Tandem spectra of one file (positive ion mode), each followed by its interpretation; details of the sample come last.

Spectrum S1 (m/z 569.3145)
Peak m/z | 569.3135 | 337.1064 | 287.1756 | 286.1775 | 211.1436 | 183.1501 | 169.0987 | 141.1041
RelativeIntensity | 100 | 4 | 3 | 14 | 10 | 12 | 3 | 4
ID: Ion formula probably C24H50NaO13+. Another ion of the same compound would help confirm this. Observed at 3.8 min.

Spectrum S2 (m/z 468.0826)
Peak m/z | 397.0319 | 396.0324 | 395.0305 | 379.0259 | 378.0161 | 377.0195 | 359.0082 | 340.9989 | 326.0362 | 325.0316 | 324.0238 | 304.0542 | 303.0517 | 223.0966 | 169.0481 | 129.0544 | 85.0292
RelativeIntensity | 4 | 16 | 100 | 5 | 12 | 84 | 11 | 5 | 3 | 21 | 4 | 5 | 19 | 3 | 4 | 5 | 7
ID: Precursor loses C3H9NO2 to 377.0195. Small ions: 85.0292 C4H5O2+. Observed at 4.0 min.

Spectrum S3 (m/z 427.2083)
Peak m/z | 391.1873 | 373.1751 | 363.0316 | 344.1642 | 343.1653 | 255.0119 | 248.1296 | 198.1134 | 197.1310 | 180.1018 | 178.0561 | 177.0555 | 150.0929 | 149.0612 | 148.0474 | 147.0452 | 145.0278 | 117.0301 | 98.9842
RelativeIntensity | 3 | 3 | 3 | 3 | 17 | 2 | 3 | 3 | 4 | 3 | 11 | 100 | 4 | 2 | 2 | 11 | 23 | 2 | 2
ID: C20H31N2O8+; most likely C20H30N2O8 as [M+H]+. No structure assigned. A better scan would help confirm this. Confidence 0.89. Observed at 2.0 min.
Ranked candidates for C20H30N2O8 [M+H]+: COc1cc(C=CC(=O)NCCCCNCC(=O)C(O)C(O)C(O)CO)ccc1O (in silico) (0.17); something else (0.83)
Annotated peaks: m/z 145.0278 C9H5O2+; m/z 147.0452 C9H7O2+; m/z 177.0555 C10H9O3+; m/z 343.1653 C19H23N2O4+ loss of CH8O4

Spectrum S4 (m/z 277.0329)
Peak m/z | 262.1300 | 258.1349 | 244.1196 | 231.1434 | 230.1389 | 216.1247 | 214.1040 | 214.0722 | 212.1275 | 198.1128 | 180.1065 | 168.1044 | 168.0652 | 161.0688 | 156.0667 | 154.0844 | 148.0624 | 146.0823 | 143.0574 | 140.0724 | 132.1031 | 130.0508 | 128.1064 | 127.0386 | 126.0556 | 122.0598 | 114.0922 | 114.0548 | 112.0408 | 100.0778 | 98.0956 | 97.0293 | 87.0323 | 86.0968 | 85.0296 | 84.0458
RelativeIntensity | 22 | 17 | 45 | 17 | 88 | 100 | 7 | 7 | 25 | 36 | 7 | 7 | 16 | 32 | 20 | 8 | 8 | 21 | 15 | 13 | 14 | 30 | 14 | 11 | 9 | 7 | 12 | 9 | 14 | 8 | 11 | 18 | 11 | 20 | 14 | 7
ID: Small ions: 130.0508 C5H8NO3+, 114.0548 C5H8NO2+, 97.0293 C5H5O2+, 85.0296 C4H5O2+. Observed at 0.3 min.

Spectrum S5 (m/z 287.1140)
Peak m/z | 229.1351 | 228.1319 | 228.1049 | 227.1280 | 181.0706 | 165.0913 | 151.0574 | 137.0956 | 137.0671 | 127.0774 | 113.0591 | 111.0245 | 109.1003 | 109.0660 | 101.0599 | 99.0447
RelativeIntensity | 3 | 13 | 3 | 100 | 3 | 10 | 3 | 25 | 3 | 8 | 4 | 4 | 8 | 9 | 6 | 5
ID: Ion formula probably C13H19O7+. Confidence 0.66. Observed at 3.7 min.
Annotated peaks: m/z 99.0447 C5H7O2+ loss of C8H12O5; m/z 101.0599 C5H9O2+ loss of C8H10O5; m/z 109.0660 C7H9O+ loss of C6H10O6; m/z 137.0956 C9H13O+ loss of C4H6O6; m/z 165.0913 C10H13O2+ loss of C3H6O5

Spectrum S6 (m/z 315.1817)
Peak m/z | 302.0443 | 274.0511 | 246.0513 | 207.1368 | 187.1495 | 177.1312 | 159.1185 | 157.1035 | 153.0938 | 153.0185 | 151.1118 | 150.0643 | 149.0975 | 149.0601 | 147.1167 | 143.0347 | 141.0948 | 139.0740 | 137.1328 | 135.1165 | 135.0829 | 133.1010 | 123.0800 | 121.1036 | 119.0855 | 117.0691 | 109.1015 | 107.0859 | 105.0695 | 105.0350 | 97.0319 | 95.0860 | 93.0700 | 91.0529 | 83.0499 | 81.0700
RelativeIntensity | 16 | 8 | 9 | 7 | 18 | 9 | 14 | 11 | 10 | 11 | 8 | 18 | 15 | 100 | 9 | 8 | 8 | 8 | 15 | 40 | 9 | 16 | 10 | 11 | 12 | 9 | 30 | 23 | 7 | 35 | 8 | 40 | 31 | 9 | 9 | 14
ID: Precursor loses C6H12O6 to 135.1165. Small ions: 149.0975 C10H13O+, 147.1167 C11H15+, 137.1328 C10H17+, 135.1165 C10H15+, 133.1010 C10H13+, 119.0855 C9H11+, 109.1015 C8H13+, 107.0859 C8H11+, 105.0695 C8H9+, 95.0860 C7H11+, 93.0700 C7H9+, 83.0499 C5H7O+, 81.0700 C6H9+. Formula candidates: C16H27O6+ (70% of fragment height). Observed at 4.3 min.

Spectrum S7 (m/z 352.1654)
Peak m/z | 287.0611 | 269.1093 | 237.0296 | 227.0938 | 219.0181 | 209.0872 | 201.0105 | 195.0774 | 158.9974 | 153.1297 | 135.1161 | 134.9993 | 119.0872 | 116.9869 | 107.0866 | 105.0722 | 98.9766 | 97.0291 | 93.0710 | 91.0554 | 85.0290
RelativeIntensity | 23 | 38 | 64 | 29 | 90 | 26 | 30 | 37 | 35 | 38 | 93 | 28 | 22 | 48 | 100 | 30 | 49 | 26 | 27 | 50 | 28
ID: Small ions: 107.0866 C8H11+, 97.0291 C5H5O2+, 93.0710 C7H9+, 91.0554 C7H7+, 85.0290 C4H5O2+. Possible markers: 91.0554 (benzyl or tropylium). Observed at 4.4 min.

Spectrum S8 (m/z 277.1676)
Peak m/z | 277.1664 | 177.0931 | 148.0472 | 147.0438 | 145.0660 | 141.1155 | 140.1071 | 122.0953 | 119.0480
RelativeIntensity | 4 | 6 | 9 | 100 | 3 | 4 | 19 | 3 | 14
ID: [M+H]+ of C14H20N4O2, probably Coumaroyl agmatine, NC(N)=NCCCCNC(=O)C=Cc1ccc(O)cc1. Confidence 0.81. Observed at 1.3 min.
Ranked candidates for C14H20N4O2 [M+H]+: Coumaroyl agmatine, NC(N)=NCCCCNC(=O)C=Cc1ccc(O)cc1 (0.81); something else (0.19)
Annotated peaks: m/z 119.0480 C6H5N3+•; m/z 140.1071 C8H14NO+ loss of C6H7N3O; m/z 147.0438 C9H7O2+ coumaroyl acylium; m/z 277.1664 C14H21N4O2+ precursor

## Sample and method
Source given for the study: food metagenome
MS platform: maXis
Study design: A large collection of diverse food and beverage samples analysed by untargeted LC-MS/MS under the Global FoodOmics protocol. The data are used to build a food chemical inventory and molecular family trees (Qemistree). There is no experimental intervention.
Run details: material: big bertha green bell pepper; method: dilution 1x
Dataset: GFOP - subsets - Qemistree
Repository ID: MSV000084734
